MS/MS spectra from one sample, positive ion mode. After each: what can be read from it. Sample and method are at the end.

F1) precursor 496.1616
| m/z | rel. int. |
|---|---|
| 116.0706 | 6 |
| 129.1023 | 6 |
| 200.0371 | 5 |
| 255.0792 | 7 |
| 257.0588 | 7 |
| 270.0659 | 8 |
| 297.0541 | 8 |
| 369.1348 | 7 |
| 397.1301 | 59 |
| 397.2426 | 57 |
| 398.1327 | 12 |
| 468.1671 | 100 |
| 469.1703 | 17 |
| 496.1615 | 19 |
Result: Mass differences fit CO to 468.1671. Low-mass fragments fit 129.1023 C6H13N2O+, 116.0706 C5H10NO2+. No confident formula. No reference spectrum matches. tR 2.8 min.

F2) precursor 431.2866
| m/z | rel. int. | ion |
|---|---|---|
| 100.0394 | 4 | C4H6NO2+ |
| 102.0915 | 6 | C5H12NO+ |
| 154.0864 | 5 | C8H12NO2+ |
| 158.1178 | 6 | C8H16NO2+ |
| 165.1024 | 12 | C9H13N2O+ |
| 175.1443 | 5 | C8H19N2O2+ |
| 201.1235 | 100 | C9H17N2O3+ |
| 202.1271 | 5 |  |
| 243.1343 | 18 | C11H19N2O4+ |
| 257.1498 | 54 | C12H21N2O4+ |
| 258.1535 | 6 |  |
Result: Ion formula probably C20H39N4O6+. Confidence 0.51. tR 3.0 min.

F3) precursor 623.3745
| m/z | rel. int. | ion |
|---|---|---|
| 167.1157 | 12 | C7H16N2NaO+ |
| 267.1317 | 8 | C11H20N2NaO4+ |
| 279.1321 | 2 |  |
| 307.2104 | 3 | C14H28N4NaO2+ |
| 323.2423 | 1 |  |
| 363.2372 | 2 |  |
| 367.2318 | 14 |  |
| 368.2353 | 2 |  |
| 379.2320 | 23 |  |
| 380.2358 | 3 |  |
| 467.2478 | 8 | C20H36N4NaO7+ |
| 479.2484 | 2 | C21H36N4NaO7+ |
| 563.3537 | 6 | C26H48N6NaO6+ (C2H4O2 lost) |
| 623.3743 | 100 | C28H52N6NaO8+ (precursor) |
Result: Ion C28H52N6NaO8+, likely [M+Na]+ of C28H52N6O8; structure open. This ion alone may not settle the call. Confidence 0.88. tR 3.0 min.

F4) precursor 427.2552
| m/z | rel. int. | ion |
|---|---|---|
| 100.0394 | 5 | C4H6NO2+ |
| 128.1071 | 42 | C7H14NO+ |
| 168.1021 | 18 | C9H14NO2+ |
| 185.1286 | 74 | C9H17N2O2+ |
| 186.1127 | 6 | C9H16NO3+ |
| 192.1384 | 11 | C12H18NO+ |
| 212.0920 | 13 | C10H14NO4+ |
| 227.1393 | 100 | C11H19N2O3+ |
| 228.1429 | 6 |  |
Result: Ion formula probably C20H35N4O6+. Confidence 0.69. tR 3.0 min.

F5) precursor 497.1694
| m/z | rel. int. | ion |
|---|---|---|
| 131.9743 | 26 |  |
| 200.0369 | 69 |  |
| 237.0325 | 32 |  |
| 253.0633 | 14 | C17H10NaO+ |
| 255.0429 | 14 |  |
| 255.0791 | 67 | C17H12NaO+ |
| 279.0432 | 13 |  |
| 281.0587 | 100 | C18H10NaO2+ |
| 297.0532 | 16 | C18H10NaO3+ |
| 299.0692 | 100 | C18H12NaO3+ |
| 337.0490 | 17 |  |
| 397.2414 | 25 |  |
| 468.1676 | 13 | C26H25N2NaO5+• |
| 497.1666 | 18 | C27H26N2NaO6+ (precursor) |
Result: Ion formula probably C27H26N2NaO6+. This ion alone may not settle the call. Confidence 0.82. tR 2.8 min.

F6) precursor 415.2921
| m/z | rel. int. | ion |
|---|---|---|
| 128.1071 | 19 | C7H14NO+ |
| 168.1022 | 7 | C9H14NO2+ |
| 185.1287 | 35 | C9H17N2O2+ |
| 227.1393 | 100 | C11H19N2O3+ |
| 228.1430 | 7 |  |
| 307.1653 | 5 |  |
Result: Ion C20H39N4O5+, likely [M+H]+ of C20H38N4O5; structure open. A better scan would help confirm this. Confidence 0.87. tR 2.8 min.

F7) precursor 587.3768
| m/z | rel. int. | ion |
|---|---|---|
| 100.0394 | 6 | C4H6NO2+ |
| 114.0915 | 5 | C6H12NO+ |
| 128.1071 | 15 | C7H14NO+ |
| 154.0866 | 5 | C8H12NO2+ |
| 161.1287 | 10 | C7H17N2O2+ |
| 168.1021 | 9 | C9H14NO2+ |
| 185.1287 | 33 | C9H17N2O2+ |
| 197.0923 | 4 | C9H13N2O3+ |
| 201.1236 | 48 | C9H17N2O3+ |
| 213.1236 | 12 | C10H17N2O3+ |
| 227.1393 | 100 | C11H19N2O3+ |
| 228.1429 | 8 |  |
| 243.1342 | 8 | C11H19N2O4+ |
| 361.2451 | 17 | C16H33N4O5+ |
Result: [M+H]+ of C27H50N6O8; best candidate, uncertain: CC(=O)NCCCCCNC(=O)CCC(=O)N(O)CCCCCNC(=O)CCC(=O)N(O)CCCCCNC(C)=O. Class: Fatty Acyls. Confidence 0.57. tR 2.8 min.
Ranked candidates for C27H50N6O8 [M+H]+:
- CC(=O)NCCCCCNC(=O)CCC(=O)N(O)CCCCCNC(=O)CCC(=O)N(O)CCCCCNC(C)=O (0.57)
- CC(=O)NCCCCCNC(=O)CCC(=O)NCCCCCN(O)C(=O)CCC(=O)NCCCCCN(O)C(C)=O (0.12)
- other (0.31)

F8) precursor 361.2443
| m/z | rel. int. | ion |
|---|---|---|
| 100.0394 | 12 | C4H6NO2+ |
| 102.0914 | 5 | C5H12NO+ |
| 154.0864 | 11 | C8H12NO2+ |
| 158.0966 | 6 | C11H12N+ |
| 161.1286 | 22 | C7H17N2O2+ |
| 165.1024 | 10 | C9H13N2O+ |
| 201.1235 | 100 | C9H17N2O3+ |
| 202.1270 | 6 |  |
| 243.1342 | 16 | C11H19N2O4+ |
| 361.2450 | 7 | C16H33N4O5+ (precursor) |
Result: [M+H]+ of C16H32N4O5, probably CC(=O)N(O)CCCCCNC(=O)CCC(=O)N(O)CCCCCN. Confidence 0.73. tR 2.9 min.
Ranked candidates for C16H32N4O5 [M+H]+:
- CC(=O)N(O)CCCCCNC(=O)CCC(=O)N(O)CCCCCN (0.73)
- other (0.27)

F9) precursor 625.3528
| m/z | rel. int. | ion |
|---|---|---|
| 106.0628 | 2 | C5H9NNa+ |
| 183.1106 | 11 | C7H16N2NaO2+ |
| 223.1056 | 2 | C9H16N2NaO3+ |
| 265.1162 | 4 | C11H18N2NaO4+ |
| 283.1267 | 12 | C11H20N2NaO5+ |
| 323.2055 | 2 |  |
| 365.2163 | 35 |  |
| 366.2198 | 3 |  |
| 383.2272 | 9 |  |
| 465.2326 | 5 |  |
| 483.2432 | 10 | C20H36N4NaO8+ |
| 565.3327 | 15 | C25H46N6NaO7+ (C2H4O2 lost) |
| 566.3373 | 3 |  |
| 625.3538 | 100 | C27H50N6NaO9+ (precursor) |
Result: [M+Na]+ of C27H50N6O9, probably CC(=O)NCCCCCN(O)C(=O)CCC(=O)NCCCCCN(O)C(=O)CCC(=O)NCCCCCN(O)C(C)=O. Confidence 0.75. tR 2.9 min.
Ranked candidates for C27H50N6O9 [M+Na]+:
- CC(=O)NCCCCCN(O)C(=O)CCC(=O)NCCCCCN(O)C(=O)CCC(=O)NCCCCCN(O)C(C)=O (0.75)
- CC(=O)NCCCCCN(O)C(=O)CCC(=O)NC(C)(C)C(C)N(O)C(=O)CCC(=O)NC(C)C(C)(C)N(O)C(C)=O (0.06)
- other (0.19)

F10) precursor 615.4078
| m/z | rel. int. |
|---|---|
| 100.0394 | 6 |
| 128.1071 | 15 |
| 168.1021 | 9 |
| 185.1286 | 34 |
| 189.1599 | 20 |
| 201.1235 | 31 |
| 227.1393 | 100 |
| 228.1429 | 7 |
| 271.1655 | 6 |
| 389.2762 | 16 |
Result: Low-mass fragments fit 128.1071 C7H14NO+, 100.0394 C4H6NO2+. No confident formula. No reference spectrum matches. tR 3.2 min.

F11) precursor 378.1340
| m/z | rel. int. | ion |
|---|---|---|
| 332.1285 | 100 | C21H18NO3+ (CH2O2 lost) |
| 333.1319 | 14 |  |
| 360.1232 | 8 | C22H18NO4+ (H2O lost) |
| 378.1340 | 27 | C22H20NO5+ (precursor) |
Result: Ion formula probably C22H20NO5+. Confidence 0.80. tR 3.1 min.

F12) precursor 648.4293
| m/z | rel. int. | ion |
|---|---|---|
| 100.0394 | 7 | C4H6NO2+ |
| 102.0916 | 5 | C5H12NO+ |
| 144.1022 | 5 | C7H14NO2+ |
| 154.0865 | 7 | C8H12NO2+ |
| 161.1288 | 11 | C7H17N2O2+ |
| 165.1026 | 8 | C9H13N2O+ |
| 183.1132 | 5 | C9H15N2O2+ |
| 187.1079 | 5 | C8H15N2O3+ |
| 201.1235 | 100 | C9H17N2O3+ |
| 202.1271 | 6 |  |
| 243.1342 | 87 | C11H19N2O4+ |
| 244.1380 | 6 |  |
| 361.2451 | 34 | C16H33N4O5+ |
| 362.2477 | 5 |  |
Result: [M+NH4]+ of C29H54N6O9; best candidate, uncertain: CC(=O)N(O)CCCCCNC(=O)CCC(=O)N(O)CCCCCNC(=O)CCC(=O)N(O)CCCCCNC(=O)C(C)C. Class: Fatty Acyls. Confidence 0.52. tR 2.9 min.
Ranked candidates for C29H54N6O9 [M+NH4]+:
- CC(=O)N(O)CCCCCNC(=O)CCC(=O)N(O)CCCCCNC(=O)CCC(=O)N(O)CCCCCNC(=O)C(C)C (0.52)
- CCCC(=O)NCCCCCN(O)C(=O)CCC(=O)NCCCCCN(O)C(=O)CCC(=O)NCCCCCN(O)C(C)=O (0.15)
- other (0.33)

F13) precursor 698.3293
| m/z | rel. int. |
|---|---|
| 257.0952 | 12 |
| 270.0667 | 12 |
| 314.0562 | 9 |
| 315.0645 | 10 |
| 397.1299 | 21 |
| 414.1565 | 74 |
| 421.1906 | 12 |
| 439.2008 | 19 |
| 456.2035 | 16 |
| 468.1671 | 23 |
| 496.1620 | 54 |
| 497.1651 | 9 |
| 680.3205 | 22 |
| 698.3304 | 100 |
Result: Mass differences fit H2O to 680.3205. Formula candidates: C36H48N3O11+ (95% of fragment height). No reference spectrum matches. tR 3.1 min.

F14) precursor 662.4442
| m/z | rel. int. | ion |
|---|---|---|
| 100.0394 | 5 | C4H6NO2+ |
| 102.0914 | 6 | C5H12NO+ |
| 144.1021 | 5 | C7H14NO2+ |
| 154.0864 | 5 | C8H12NO2+ |
| 165.1024 | 8 | C9H13N2O+ |
| 175.1443 | 17 | C8H19N2O2+ |
| 183.1130 | 5 | C9H15N2O2+ |
| 201.1235 | 100 | C9H17N2O3+ |
| 202.1270 | 5 |  |
| 243.1342 | 81 | C11H19N2O4+ |
| 244.1378 | 6 |  |
| 257.1497 | 5 | C12H21N2O4+ |
| 375.2606 | 34 | C17H35N4O5+ |
| 401.2400 | 4 | C18H33N4O6+ |
Result: Ion C30H60N7O9+, likely [M+NH4]+ of C30H56N6O9; structure open. Confidence 0.73. tR 3.1 min.
Ranked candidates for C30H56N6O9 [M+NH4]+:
- CC(=O)N(O)CCCCCNC(=O)CCC(=O)N(O)CCCCCNC(=O)CCC(=O)N(O)CCCCCNC(=O)CC(C)C (0.13)
- CCCC(=O)N(O)CCCCCNC(=O)CCC(=O)N(O)CCCCCNC(=O)CCC(=O)N(O)CCCCCNC(=O)CC (in silico) (0.06)
- CCCCC(=O)NCCCCCN(O)C(=O)CCC(=O)NCCCCCN(O)C(=O)CCC(=O)NCCCCCN(O)C(C)=O (0.03)
- other (0.78)

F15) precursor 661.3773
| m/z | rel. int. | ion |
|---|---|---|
| 100.0394 | 8 | C4H6NO2+ |
| 102.0915 | 9 | C5H12NO+ |
| 144.1020 | 7 | C7H14NO2+ |
| 154.0863 | 6 | C8H12NO2+ |
| 165.1025 | 9 | C9H13N2O+ |
| 201.1235 | 100 | C9H17N2O3+ |
| 202.1269 | 5 |  |
| 219.1342 | 31 | C9H19N2O4+ |
| 243.1342 | 68 | C11H19N2O4+ |
| 244.1378 | 5 |  |
| 301.1395 | 4 | C13H21N2O6+ |
| 419.2504 | 14 | C18H35N4O7+ |
Result: [M+H]+ of C29H52N6O11; best candidate, uncertain: N-Succinyldesferrioxamine B, CC(=O)N(O)CCCCCNC(=O)CCC(=O)N(O)CCCCCNC(=O)CCC(=O)N(O)CCCCCNC(=O)CCC(=O)O. Class: Fatty Acyls. Confidence 0.52. tR 2.9 min.
Ranked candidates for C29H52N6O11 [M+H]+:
- N-Succinyldesferrioxamine B, CC(=O)N(O)CCCCCNC(=O)CCC(=O)N(O)CCCCCNC(=O)CCC(=O)N(O)CCCCCNC(=O)CCC(=O)O (0.52)
- other (0.48)

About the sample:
Sample origin: Mucilaginibacter sp. YR332
Instrument: Q Exactive
Study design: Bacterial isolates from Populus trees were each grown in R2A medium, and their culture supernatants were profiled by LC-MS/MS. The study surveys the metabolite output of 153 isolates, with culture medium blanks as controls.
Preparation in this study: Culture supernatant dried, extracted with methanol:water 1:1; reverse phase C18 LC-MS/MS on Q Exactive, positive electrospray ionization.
Strain: Mucilaginibacter sp. YR332
Material: culture supernatant
Method: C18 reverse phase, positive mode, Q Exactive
Extract: methanol-water (1:1)
Medium: R2A
Project: Populus trees 153 microbial isolates
Accession: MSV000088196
